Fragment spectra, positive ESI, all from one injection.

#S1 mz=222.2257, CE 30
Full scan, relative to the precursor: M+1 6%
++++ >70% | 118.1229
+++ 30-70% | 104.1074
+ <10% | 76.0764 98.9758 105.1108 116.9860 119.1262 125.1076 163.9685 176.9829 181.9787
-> No confident formula. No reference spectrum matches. Retention 524 s.

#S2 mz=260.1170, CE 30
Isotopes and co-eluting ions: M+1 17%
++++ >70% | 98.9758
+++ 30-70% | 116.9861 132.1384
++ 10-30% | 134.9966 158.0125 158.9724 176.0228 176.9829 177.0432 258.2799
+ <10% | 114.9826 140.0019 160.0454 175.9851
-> By mass alone: 132.1384 C7H18NO+. No confident formula. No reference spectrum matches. Retention 453 s.

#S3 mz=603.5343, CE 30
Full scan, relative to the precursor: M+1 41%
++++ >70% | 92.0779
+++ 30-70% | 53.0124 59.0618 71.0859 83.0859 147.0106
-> Tentative composition C39H71O4+. This scan alone may not settle the call. Much of the strong signal is not assigned to this ion. Retention 540 s.

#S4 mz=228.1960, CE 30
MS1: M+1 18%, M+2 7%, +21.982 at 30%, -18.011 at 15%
++++ >70% | 58.0660 [C3H8N+]
+++ 30-70% | 81.0704 [C6H9+] 92.0746
++ 10-30% | 57.0709 [C4H9+] 62.0610 [C2H8NO+] 69.0705 [C5H9+] 92.0802 95.0859 [C7H11+] 97.1018 [C7H13+] 102.1284 [C6H16N+] 106.8523 109.1017 [C8H13+] 137.9395 173.1189
-> Tentative composition C13H26NO2+. Retention 388 s.

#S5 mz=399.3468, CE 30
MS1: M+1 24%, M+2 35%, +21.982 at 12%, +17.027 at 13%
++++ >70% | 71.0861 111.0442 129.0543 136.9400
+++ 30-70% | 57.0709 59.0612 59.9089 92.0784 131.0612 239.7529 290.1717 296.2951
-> Composition C24H47O4+; not identified further. Much of the strong signal is not assigned to this ion. Retention 547 s.

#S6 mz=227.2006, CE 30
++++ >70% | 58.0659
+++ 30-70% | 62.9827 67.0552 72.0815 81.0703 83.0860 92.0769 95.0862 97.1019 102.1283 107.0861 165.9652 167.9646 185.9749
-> Tentative composition C14H27O2+. This spectrum alone may not be enough to confirm it. Much of the strong signal is not assigned to this ion. The spectrum may be mixed. Retention 547 s.

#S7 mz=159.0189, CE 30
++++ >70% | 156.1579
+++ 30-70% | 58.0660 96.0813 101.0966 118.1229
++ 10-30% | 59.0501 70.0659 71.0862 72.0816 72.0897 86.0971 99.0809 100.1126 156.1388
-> No confident formula. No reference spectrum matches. The spectrum may be mixed. Retention 441 s.

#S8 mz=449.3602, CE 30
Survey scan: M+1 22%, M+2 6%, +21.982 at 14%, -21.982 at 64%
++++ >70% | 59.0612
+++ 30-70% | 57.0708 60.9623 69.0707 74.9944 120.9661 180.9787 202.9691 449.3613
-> Composition C26H50NaO4+; not identified further. Another ion of the same compound would help confirm this. Much of the strong signal is not assigned to this ion. Retention 540 s.

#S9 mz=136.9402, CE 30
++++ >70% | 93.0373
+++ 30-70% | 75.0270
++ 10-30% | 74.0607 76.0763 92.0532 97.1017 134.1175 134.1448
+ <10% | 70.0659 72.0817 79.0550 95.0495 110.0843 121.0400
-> No confident formula. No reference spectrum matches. Retention 486 s.

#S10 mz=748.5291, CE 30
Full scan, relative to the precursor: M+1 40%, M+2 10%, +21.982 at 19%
++++ >70% | 184.0733 [C5H15NO4P+]
+ <10% | 58.0398 86.0969 [C5H12N+] 92.0740 92.0800 93.0179 111.1239 124.9996 128.1452 185.0766 227.0372 276.0147 378.3161 689.9871
-> Tentative composition C43H75NO7P+. Likely class: Glycerophospholipids. Retention 586 s.

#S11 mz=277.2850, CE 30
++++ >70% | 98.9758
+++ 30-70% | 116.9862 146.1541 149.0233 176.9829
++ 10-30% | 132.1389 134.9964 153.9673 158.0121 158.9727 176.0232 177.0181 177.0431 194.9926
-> By mass alone: 146.1541 C8H20NO+, 132.1389 C7H18NO+. No confident formula. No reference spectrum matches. The spectrum may be mixed. Retention 589 s.

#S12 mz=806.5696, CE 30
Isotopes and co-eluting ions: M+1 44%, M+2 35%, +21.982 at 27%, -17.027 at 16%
++++ >70% | 184.0736 [C5H15NO4P+]
++ 10-30% | 86.0973 [C5H12N+] 92.0755 146.9820 795.9465
+ <10% | 82.9127 221.2640 401.0500 419.8134 601.0344 649.3746
-> Likely formula C46H80NO8P ([M+H]+, ion C46H81NO8P+). Likely class: Glycerophospholipids. Retention 569 s.

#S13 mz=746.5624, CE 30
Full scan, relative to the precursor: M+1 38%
++++ >70% | 89.0603 [C4H9O2+]
+++ 30-70% | 133.0860 [C6H13O3+]
++ 10-30% | 52.9459 63.9239 65.9851 222.9547 278.7446 411.0674 446.2563
-> Likely formula C37H76O13 ([M+NH4]+, ion C37H80NO13+). Retention 360 s.
Candidates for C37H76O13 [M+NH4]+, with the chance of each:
- 0.20 CCCCCCCCCCCCCOCCOCCOCCOCCOCCOCCOCCOCCOCCOCCOCCOCCO
- 0.80 other

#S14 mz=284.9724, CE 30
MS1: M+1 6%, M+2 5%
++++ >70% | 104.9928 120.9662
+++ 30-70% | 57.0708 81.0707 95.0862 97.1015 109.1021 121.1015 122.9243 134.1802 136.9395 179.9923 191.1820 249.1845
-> No confident formula. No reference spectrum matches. Retention 577 s.

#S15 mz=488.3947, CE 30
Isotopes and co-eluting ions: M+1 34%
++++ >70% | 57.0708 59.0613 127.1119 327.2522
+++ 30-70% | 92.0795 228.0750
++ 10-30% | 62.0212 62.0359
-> Composition C27H54NO6+; not identified further. This scan alone may not settle the call. Retention 540 s.

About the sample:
Sample origin: Homo sapiens
MS platform: Thermo Q Exactive Orbitrap
Material: cultured cells
Genotype: IFITM3 overexpression
Strain: K562
This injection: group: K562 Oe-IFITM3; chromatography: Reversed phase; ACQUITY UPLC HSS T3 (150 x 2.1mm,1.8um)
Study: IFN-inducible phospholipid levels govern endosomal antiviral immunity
